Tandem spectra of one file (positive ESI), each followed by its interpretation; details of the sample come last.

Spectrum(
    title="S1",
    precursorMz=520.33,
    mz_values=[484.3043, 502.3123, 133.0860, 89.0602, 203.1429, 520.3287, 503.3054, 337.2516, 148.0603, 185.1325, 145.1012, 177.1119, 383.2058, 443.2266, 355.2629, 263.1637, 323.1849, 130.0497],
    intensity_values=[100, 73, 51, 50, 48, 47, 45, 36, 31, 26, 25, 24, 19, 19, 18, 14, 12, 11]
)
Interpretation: Fragments with one fitting formula: 145.1012 C11H13+, 130.0497 C5H8NO3+, 89.0602 C4H9O2+. Commonly read as 89.0602 (polyethylene glycol unit), though other structures fit. No formula scored well. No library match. Observed at 5.3 min.

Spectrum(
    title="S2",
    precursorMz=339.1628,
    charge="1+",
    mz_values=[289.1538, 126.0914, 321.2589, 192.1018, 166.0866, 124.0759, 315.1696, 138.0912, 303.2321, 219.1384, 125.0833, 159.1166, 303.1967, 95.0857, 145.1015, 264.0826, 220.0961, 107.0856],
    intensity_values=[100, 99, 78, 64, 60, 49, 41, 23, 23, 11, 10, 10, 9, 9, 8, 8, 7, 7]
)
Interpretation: Fragments with one fitting formula: 159.1166 C12H15+, 145.1015 C11H13+, 124.0759 C7H10NO+, 107.0856 C8H11+, 95.0857 C7H11+. No formula scored well. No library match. Observed at 5.3 min.

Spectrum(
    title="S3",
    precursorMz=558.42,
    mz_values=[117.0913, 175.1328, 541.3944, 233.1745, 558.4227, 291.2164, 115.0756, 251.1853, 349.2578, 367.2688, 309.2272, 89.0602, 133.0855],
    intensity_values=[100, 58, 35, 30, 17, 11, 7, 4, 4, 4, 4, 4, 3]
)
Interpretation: Fragments with one fitting formula: 117.0913 C6H13O2+, 115.0756 C6H11O2+. No formula scored well. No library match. Observed at 5.3 min.

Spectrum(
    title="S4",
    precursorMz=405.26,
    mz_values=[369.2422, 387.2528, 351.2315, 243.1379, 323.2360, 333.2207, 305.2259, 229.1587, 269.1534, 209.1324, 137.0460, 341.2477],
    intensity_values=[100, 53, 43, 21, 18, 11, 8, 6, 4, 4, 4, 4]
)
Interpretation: No formula scored well. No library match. Observed at 5.3 min.

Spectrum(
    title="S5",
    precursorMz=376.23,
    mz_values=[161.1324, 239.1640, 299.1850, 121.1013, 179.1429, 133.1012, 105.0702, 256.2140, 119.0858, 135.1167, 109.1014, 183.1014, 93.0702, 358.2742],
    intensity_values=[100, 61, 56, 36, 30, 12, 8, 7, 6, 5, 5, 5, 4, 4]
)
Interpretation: Fragments with one fitting formula: 161.1324 C12H17+, 133.1012 C10H13+, 121.1013 C9H13+, 119.0858 C9H11+, 105.0702 C8H9+. No formula scored well. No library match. Observed at 5.3 min.

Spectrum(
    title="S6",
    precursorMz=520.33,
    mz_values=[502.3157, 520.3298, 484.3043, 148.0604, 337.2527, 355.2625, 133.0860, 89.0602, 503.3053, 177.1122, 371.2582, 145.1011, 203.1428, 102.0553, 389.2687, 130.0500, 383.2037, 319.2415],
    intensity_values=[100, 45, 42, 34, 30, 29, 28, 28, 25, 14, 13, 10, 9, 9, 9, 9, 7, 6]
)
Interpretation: Fragments with one fitting formula: 145.1011 C11H13+, 130.0500 C5H8NO3+, 102.0553 C4H8NO2+, 89.0602 C4H9O2+. Commonly read as 89.0602 (polyethylene glycol unit), though other structures fit. No formula scored well. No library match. Observed at 5.4 min.

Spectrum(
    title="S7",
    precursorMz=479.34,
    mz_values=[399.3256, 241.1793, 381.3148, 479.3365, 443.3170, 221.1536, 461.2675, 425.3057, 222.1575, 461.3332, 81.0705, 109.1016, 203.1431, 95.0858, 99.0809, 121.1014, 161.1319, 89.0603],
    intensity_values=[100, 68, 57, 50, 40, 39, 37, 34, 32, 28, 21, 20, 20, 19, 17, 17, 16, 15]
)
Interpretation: Fragments with one fitting formula: 161.1319 C12H17+, 121.1014 C9H13+, 109.1016 C8H13+, 99.0809 C6H11O+, 95.0858 C7H11+, 89.0603 C4H9O2+, 81.0705 C6H9+. Commonly read as 89.0603 (polyethylene glycol unit), though other structures fit. No formula scored well. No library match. Observed at 5.4 min.

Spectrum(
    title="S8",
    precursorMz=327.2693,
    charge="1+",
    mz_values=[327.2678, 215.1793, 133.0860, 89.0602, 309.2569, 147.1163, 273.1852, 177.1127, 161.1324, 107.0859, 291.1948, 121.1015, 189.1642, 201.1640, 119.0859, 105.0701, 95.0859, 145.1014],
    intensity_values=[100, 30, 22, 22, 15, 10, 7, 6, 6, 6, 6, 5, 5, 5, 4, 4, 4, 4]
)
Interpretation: Fragments with one fitting formula: 161.1324 C12H17+, 147.1163 C11H15+, 145.1014 C11H13+, 121.1015 C9H13+, 119.0859 C9H11+, 107.0859 C8H11+, 105.0701 C8H9+, 95.0859 C7H11+, 89.0602 C4H9O2+. Commonly read as 89.0602 (polyethylene glycol unit), though other structures fit. No formula scored well. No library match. Observed at 5.5 min.

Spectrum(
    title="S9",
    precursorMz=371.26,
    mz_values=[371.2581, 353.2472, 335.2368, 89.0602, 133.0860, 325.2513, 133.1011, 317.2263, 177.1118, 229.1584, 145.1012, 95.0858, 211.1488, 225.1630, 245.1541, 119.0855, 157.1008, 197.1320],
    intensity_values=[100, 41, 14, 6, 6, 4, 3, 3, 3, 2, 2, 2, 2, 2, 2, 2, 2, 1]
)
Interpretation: Fragments with one fitting formula: 133.1011 C10H13+, 89.0602 C4H9O2+. No formula scored well. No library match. Observed at 5.5 min.

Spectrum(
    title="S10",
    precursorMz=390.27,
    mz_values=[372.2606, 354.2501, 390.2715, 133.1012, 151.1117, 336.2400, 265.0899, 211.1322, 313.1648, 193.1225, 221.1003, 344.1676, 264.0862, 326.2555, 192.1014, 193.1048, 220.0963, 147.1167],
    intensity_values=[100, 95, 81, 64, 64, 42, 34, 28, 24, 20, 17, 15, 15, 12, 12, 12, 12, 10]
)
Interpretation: Fragments with one fitting formula: 147.1167 C11H15+, 133.1012 C10H13+. No formula scored well. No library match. Observed at 5.5 min.

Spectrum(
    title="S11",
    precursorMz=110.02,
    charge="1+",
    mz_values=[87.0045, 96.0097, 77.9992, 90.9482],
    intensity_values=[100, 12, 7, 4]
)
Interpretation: Reads as magnesium adduct ion (MgC2H4N3O+). Estimated probability 0.92. Observed at 5.5 min.

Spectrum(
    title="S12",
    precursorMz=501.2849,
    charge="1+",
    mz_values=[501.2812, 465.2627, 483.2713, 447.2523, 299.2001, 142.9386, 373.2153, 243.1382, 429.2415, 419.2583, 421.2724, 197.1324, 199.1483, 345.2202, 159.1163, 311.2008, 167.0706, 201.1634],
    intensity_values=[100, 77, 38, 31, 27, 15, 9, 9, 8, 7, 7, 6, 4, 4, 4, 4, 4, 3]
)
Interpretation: No formula scored well. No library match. Observed at 5.6 min.

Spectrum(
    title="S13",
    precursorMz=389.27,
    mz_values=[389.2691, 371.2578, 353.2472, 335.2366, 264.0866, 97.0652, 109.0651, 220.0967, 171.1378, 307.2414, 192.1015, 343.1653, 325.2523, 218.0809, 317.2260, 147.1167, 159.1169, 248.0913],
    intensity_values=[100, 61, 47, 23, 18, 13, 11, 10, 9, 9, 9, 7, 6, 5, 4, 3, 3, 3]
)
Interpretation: Fragments with one fitting formula: 147.1167 C11H15+, 109.0651 C7H9O+, 97.0652 C6H9O+. No formula scored well. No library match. Observed at 5.6 min.

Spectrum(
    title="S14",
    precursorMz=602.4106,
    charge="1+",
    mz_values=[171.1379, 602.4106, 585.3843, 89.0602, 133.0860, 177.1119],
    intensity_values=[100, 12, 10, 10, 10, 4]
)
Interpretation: Fragments with one fitting formula: 89.0602 C4H9O2+. No formula scored well. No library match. Observed at 5.7 min.

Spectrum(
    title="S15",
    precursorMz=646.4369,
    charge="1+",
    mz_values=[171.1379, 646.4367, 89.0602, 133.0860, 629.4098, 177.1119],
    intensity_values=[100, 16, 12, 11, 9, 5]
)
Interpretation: Fragments with one fitting formula: 89.0602 C4H9O2+. No formula scored well. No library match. Observed at 5.7 min.

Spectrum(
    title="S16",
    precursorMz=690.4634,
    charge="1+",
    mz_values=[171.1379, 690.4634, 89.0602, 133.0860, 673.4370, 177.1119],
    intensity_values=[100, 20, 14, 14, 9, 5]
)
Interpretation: Fragments with one fitting formula: 89.0602 C4H9O2+. No formula scored well. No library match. Observed at 5.7 min.

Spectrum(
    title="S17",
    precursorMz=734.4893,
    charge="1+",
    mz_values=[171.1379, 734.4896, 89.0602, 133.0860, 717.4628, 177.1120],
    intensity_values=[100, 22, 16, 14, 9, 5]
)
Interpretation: Fragments with one fitting formula: 89.0602 C4H9O2+. Commonly read as 89.0602 (polyethylene glycol unit), though other structures fit. No formula scored well. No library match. Observed at 5.7 min.

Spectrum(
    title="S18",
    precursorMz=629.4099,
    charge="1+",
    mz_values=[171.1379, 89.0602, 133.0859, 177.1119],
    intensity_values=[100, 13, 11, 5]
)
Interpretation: Fragments with one fitting formula: 89.0602 C4H9O2+. No formula scored well. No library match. Observed at 5.7 min.

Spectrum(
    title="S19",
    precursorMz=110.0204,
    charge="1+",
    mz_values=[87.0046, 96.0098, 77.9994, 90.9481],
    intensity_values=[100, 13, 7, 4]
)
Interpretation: Reads as magnesium adduct ion (MgC2H4N3O+). Estimated probability 0.92. Observed at 5.7 min.

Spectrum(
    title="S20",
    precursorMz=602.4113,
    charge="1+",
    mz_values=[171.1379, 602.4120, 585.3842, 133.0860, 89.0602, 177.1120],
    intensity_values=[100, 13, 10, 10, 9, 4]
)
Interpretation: Fragments with one fitting formula: 89.0602 C4H9O2+. No formula scored well. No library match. Observed at 5.8 min.

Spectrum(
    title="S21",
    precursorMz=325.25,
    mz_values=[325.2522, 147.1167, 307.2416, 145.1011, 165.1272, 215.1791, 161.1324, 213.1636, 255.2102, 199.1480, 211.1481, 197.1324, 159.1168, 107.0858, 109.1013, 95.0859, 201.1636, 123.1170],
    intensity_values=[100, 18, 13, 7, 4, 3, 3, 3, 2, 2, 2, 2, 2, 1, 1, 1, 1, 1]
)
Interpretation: Fragments with one fitting formula: 161.1324 C12H17+, 159.1168 C12H15+, 147.1167 C11H15+, 145.1011 C11H13+, 123.1170 C9H15+, 109.1013 C8H13+, 107.0858 C8H11+, 95.0859 C7H11+. No formula scored well. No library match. Observed at 5.8 min.

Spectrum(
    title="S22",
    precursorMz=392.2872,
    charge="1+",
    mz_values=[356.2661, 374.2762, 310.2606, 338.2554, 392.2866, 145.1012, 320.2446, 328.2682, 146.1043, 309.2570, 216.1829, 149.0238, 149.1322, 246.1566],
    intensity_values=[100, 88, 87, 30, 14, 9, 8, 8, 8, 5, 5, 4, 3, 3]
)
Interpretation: Best ion formula, uncertain: C24H39O4+. The selected precursor is its M+1 isotope peak. Observed at 5.9 min.

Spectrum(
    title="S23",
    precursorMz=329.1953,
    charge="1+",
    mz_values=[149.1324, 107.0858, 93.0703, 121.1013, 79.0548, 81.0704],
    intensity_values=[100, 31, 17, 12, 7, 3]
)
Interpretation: Fragments with one fitting formula: 149.1324 C11H17+, 121.1013 C9H13+, 107.0858 C8H11+, 93.0703 C7H9+, 79.0548 C6H7+. No formula scored well. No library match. Observed at 5.9 min.

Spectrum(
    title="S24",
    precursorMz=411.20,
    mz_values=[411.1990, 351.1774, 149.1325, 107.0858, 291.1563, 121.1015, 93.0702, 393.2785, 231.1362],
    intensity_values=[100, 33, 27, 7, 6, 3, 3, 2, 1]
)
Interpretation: Fragments with one fitting formula: 149.1325 C11H17+, 121.1015 C9H13+, 107.0858 C8H11+, 93.0702 C7H9+. No formula scored well. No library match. Observed at 5.9 min.

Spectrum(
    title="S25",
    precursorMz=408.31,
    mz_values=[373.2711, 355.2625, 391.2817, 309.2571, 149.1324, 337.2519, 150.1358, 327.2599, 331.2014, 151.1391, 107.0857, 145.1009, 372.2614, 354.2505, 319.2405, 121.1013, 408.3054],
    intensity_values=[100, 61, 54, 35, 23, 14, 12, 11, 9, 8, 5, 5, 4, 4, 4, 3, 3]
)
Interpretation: Fragments with one fitting formula: 149.1324 C11H17+, 107.0857 C8H11+. No formula scored well. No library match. Observed at 6.0 min.

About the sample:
Source: Homo sapiens
Acquired on: Q Exactive
Material: feces
Method: Q Exactive
Data set: AMG SeedGrant
